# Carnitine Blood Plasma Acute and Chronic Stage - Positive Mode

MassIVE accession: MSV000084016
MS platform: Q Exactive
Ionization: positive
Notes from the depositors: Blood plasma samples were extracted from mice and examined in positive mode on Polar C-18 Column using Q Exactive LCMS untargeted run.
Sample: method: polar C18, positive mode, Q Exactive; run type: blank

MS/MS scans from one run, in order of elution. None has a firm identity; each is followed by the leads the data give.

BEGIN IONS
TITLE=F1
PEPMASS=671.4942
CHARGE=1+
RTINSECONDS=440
87.044 102 C4H7O2+
89.060 999 C4H9O2+
130.087 48
133.086 586 C6H13O3+
175.097 19
177.112 162 C8H17O4+
221.138 23
487.126 14
503.306 20
636.073 14
END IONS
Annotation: Tentative composition C34H71O12+. Estimated probability 0.80.

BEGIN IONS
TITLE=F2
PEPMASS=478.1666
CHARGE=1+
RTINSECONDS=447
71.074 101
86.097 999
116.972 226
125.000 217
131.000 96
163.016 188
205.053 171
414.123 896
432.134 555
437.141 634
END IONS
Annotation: Small ions: 86.097 C5H12N+.

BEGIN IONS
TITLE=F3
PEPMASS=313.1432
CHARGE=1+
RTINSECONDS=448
50.903 13
57.071 17
91.055 999 C7H7+
149.023 396 C8H5O3+ loss of C11H16O
159.074 13
243.839 14
END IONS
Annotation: Tentatively Benzyl butyl phthalate, CCCCOC(=O)c1ccccc1C(=O)OCc1ccccc1 or a related isomer (C19H20O4, [M+H]+). Estimated probability 0.58.
Possible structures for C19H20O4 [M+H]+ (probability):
Benzyl butyl phthalate, CCCCOC(=O)c1ccccc1C(=O)OCc1ccccc1, p=0.58
not listed, p=0.42

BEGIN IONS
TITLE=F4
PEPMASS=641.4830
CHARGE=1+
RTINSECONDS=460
69.893 55
73.065 16
87.045 90 C4H7O2+
89.060 999 C4H9O2+
130.087 38
131.070 13
133.086 596 C6H13O3+
177.112 203 C8H17O4+
221.139 29
459.282 53 C20H43O11+ loss of C13H26
END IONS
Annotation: Likely formula C33H68O11 ([M+H]+, ion C33H69O11+). Estimated probability 0.77.
Possible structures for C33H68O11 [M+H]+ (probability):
C13-Alcohol-10-ethoxylate, CCCCCCCCCCCCCOCCOCCOCCOCCOCCOCCOCCOCCOCCOCCO, p=0.16
not listed, p=0.84

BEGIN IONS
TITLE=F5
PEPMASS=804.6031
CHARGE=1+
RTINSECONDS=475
87.045 133 C4H7O2+
89.060 999 C4H9O2+
130.086 34
131.071 46 C6H11O3+
133.086 704 C6H13O3+
177.112 260 C8H17O4+
184.073 50
221.138 62 C10H21O5+
283.175 34
591.356 131
END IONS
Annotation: Tentative composition C40H86NO14+. Estimated probability 0.50.
Possible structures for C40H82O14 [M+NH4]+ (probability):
CCCCCCCCCCCCCCOCCOCCOCCOCCOCCOCCOCCOCCOCCOCCOCCOCCOCCO, p=0.42
not listed, p=0.58

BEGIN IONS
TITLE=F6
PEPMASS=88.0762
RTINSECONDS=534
58.066 27 C3H8N+ loss of CH2O
60.045 15 C2H6NO+ loss of C2H4
60.081 8
68.050 6
70.066 267 C4H8N+ loss of H2O
71.013 14
71.050 8
71.069 8
88.076 999 C4H10NO+ (precursor)
END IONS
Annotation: Likely formula C4H9NO ([M+H]+, ion C4H10NO+). Estimated probability 0.80.
Possible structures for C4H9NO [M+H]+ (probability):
2-methylazetidin-2-ol, CC1(O)CCN1, p=0.07
3-aminobut-3-en-2-ol, C=C(N)C(C)O, p=0.05
1-imino-2-methylpropan-2-ol, CC(C)(O)C=N, p=0.03
not listed, p=0.85

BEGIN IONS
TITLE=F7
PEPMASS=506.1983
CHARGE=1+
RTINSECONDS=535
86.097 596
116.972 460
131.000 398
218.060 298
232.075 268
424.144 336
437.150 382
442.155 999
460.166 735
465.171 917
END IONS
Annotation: Small ions: 86.097 C5H12N+.

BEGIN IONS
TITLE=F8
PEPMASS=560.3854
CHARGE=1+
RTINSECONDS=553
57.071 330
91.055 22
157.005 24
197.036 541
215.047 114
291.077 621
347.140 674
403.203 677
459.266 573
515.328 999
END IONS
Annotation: Precursor loses C2H7N to 515.328. Small ions: 57.071 C4H9+.
